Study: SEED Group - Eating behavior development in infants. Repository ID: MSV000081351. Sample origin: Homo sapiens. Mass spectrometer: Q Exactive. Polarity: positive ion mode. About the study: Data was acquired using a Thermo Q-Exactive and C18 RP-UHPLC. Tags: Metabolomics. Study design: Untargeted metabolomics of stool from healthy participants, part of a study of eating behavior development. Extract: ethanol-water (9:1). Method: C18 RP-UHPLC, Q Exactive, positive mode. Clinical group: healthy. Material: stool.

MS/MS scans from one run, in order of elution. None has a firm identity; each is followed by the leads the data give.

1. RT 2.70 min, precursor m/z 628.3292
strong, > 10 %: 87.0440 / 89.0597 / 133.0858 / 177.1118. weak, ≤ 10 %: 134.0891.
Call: Fragments with one fitting formula: 89.0597 C4H9O2+, 87.0440 C4H7O2+. Commonly read as 89.0597 (polyethylene glycol unit), though other structures fit.

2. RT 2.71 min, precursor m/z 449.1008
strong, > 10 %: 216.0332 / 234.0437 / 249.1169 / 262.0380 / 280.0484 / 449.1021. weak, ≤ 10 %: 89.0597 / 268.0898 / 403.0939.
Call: Candidate ion formulas, none certain: C20H21N2O8S+ 0.86. If right, neutral C20H20N2O8S, [M+H]+. Under C20H21N2O8S+: main product ions: 403.0939 C19H19N2O6S+, 280.0484 C9H14NO7S+, 262.0380 C9H12NO6S+, 234.0437 C8H12NO5S+, 216.0332 C8H10NO4S+, 89.0597 C4H9O2+.

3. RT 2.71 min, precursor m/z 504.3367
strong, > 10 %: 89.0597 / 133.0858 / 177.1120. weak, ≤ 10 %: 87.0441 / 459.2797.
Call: Tentatively CCOCCOCCOCCOCCOCCOCCOCCOCCOCCOCCO (C22H46O11, [M+NH4]+). Likely class: Organooxygen compounds.
Chance of each structure for C22H46O11 [M+NH4]+: CCOCCOCCOCCOCCOCCOCCOCCOCCOCCOCCO 64%; OCCOCCOCCOCCOCCCCOCCOCCOCCOCCOCCO 3%; not listed 33%
Peak formulas, by exact mass: m/z 459.2797 C20H43O11+ loss of C2H7N; m/z 177.1120 C8H17O4+; m/z 89.0597 C4H9O2+; m/z 87.0441 C4H7O2+

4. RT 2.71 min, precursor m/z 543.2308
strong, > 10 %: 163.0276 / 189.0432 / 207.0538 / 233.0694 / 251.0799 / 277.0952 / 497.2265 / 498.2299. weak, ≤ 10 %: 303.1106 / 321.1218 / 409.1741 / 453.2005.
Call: Ion formula probably C26H36N2NaO9+. Another ion of the same compound would help confirm this.
Peak formulas, by exact mass: m/z 497.2265 C25H34N2NaO7+ loss of CH2O2; m/z 321.1218 C17H18N2NaO3+; m/z 303.1106 C17H16N2NaO2+; m/z 277.0952 C15H14N2NaO2+; m/z 251.0799 C13H12N2NaO2+; m/z 233.0694 C13H10N2NaO+

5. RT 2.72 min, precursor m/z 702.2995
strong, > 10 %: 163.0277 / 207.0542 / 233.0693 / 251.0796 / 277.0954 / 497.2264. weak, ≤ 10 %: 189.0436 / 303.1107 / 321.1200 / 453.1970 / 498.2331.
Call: Candidate ion formulas, none certain: C29H54NO14P2+ 0.11.

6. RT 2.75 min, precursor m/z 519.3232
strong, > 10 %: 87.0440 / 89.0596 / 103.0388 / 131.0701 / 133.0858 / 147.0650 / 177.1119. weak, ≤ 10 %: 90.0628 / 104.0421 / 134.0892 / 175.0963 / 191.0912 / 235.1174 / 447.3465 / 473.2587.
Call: Fragments with one fitting formula: 131.0701 C6H11O3+, 103.0388 C4H7O3+, 89.0596 C4H9O2+, 87.0440 C4H7O2+. Commonly read as 89.0596 (polyethylene glycol unit), though other structures fit.

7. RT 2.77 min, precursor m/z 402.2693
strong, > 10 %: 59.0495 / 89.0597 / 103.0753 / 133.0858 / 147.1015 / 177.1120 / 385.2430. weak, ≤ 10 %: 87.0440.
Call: Likely COCCOCCOCCOCCOCCOCCOCCOCCO (C17H36O9, [M+NH4]+). Likely class: Organooxygen compounds.
Chance of each structure for C17H36O9 [M+NH4]+: COCCOCCOCCOCCOCCOCCOCCOCCO 76%; not listed 24%
Peak formulas, by exact mass: m/z 385.2430 C17H37O9+ loss of NH3; m/z 177.1120 C8H17O4+; m/z 147.1015 C7H15O3+ (*CCOCCOCCOC); m/z 103.0753 C5H11O2+ (*CCOCCOC); m/z 89.0597 C4H9O2+; m/z 87.0440 C4H7O2+; m/z 59.0495 C3H7O+

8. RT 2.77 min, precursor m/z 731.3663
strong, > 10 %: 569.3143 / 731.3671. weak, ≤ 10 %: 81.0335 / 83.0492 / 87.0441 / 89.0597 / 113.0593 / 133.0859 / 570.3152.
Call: Ion C30H60NaO18+, likely [M+Na]+ of C30H60O18; structure open.
Chance of each structure for C30H60O18 [M+Na]+: OCCOCCOCCOCCOCCOCCOCCOCCOCCOCCOCCOCCOC1OC(CO)C(O)C(O)C1O (in silico) 16%; not listed 84%
Peak formulas, by exact mass: m/z 731.3671 precursor; m/z 569.3143 C24H50NaO13+; m/z 113.0593 C6H9O2+; m/z 89.0597 C4H9O2+; m/z 87.0441 C4H7O2+; m/z 83.0492 C5H7O+; m/z 81.0335 C5H5O+

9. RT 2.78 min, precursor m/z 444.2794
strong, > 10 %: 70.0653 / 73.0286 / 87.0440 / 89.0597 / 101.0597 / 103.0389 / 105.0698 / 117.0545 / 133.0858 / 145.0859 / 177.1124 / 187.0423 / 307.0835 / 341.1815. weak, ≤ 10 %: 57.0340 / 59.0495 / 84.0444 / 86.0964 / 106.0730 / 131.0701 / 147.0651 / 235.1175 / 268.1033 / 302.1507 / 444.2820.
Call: Ion C19H42NO10+, likely [M+NH4]+ of C19H38O10; structure open.
Chance of each structure for C19H38O10 [M+NH4]+: CCOC(=O)CCOCCOCCOCCOCCOCCOCCOCCO 43%; OCCOCCOCCOCCOCCOCCOCCOCCOCC1CO1 5%; not listed 52%
Peak formulas, by exact mass: m/z 444.2820 precursor; m/z 341.1815 C14H29O9+; m/z 235.1175 C10H19O6+; m/z 177.1124 C8H17O4+; m/z 147.0651 C6H11O4+; m/z 145.0859 C7H13O3+; m/z 131.0701 C6H11O3+; m/z 117.0545 C5H9O3+; m/z 105.0698 C8H9+; m/z 103.0389 C4H7O3+; m/z 101.0597 C5H9O2+; m/z 89.0597 C4H9O2+; m/z 87.0440 C4H7O2+; m/z 73.0286 C3H5O2+; m/z 59.0495 C3H7O+; m/z 57.0340 C3H5O+

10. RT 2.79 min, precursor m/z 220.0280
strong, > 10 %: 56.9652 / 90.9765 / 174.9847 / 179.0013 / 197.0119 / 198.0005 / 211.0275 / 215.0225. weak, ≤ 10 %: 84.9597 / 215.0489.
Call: Likely metal adduct ion.

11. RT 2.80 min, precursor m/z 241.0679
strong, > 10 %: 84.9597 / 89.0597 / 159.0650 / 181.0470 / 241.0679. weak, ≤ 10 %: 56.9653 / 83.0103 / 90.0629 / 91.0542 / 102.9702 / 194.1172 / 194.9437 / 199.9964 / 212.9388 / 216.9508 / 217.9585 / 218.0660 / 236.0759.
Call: Tentatively triacetin, CC(=O)OCC(COC(C)=O)OC(C)=O (C9H14O6, [M+Na]+).
Chance of each structure for C9H14O6 [M+Na]+: triacetin, CC(=O)OCC(COC(C)=O)OC(C)=O 56%; dimethyl 3-acetyloxypentanedioate, COC(=O)CC(CC(=O)OC)OC(C)=O 9%; not listed 35%
Peak formulas, by exact mass: m/z 241.0679 precursor; m/z 181.0470 C7H10NaO4+ loss of C2H4O2; m/z 159.0650 C7H11O4+ loss of C2H3NaO2; m/z 91.0542 C7H7+; m/z 89.0597 C4H9O2+; m/z 83.0103 C2H4NaO2+

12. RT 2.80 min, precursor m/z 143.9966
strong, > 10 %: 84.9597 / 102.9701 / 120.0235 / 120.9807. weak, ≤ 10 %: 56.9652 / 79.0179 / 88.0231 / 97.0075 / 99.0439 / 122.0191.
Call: Likely inorganic or metal-containing ion. This scan alone may not settle the call.

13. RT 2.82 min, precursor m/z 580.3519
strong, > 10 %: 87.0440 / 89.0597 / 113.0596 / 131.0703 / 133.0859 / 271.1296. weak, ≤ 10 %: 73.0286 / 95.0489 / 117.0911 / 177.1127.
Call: Ion formula probably C24H54NO14+. Likely class: Organooxygen compounds.
Chance of each structure for C24H50O14 [M+NH4]+: OCCOCCOCCOCCOCCOCCOCCOCCOCCOCCOCCOCCOO 20%; OCCOCCOCCOCCOCCOCCOOCCOCCOCCOCCOCCOCCO 4%; not listed 76%
Peak formulas, by exact mass: m/z 177.1127 C8H17O4+; m/z 131.0703 C6H11O3+; m/z 117.0911 C6H13O2+; m/z 113.0596 C6H9O2+; m/z 95.0489 C6H7O+; m/z 89.0597 C4H9O2+; m/z 87.0440 C4H7O2+; m/z 73.0286 C3H5O2+

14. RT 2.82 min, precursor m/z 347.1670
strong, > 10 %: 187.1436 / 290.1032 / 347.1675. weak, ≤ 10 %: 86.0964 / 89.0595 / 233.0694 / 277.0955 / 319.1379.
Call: Fragments with one fitting formula: 89.0595 C4H9O2+, 86.0964 C5H12N+.

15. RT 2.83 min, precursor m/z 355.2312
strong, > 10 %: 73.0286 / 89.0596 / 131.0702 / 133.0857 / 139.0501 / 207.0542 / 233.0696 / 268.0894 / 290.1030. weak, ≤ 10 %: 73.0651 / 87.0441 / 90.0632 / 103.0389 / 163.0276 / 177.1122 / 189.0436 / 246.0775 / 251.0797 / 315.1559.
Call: Ion formula probably C16H35O8+. The call may need more than this one scan.

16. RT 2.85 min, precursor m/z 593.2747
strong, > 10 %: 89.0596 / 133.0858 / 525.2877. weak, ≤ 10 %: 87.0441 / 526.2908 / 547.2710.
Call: Fragments with one fitting formula: 89.0596 C4H9O2+, 87.0441 C4H7O2+. Commonly read as 89.0596 (polyethylene glycol unit), though other structures fit. Candidate ion formulas, none certain: C31H45O9S+ 0.13; C29H46NaO9S+ 0.09.
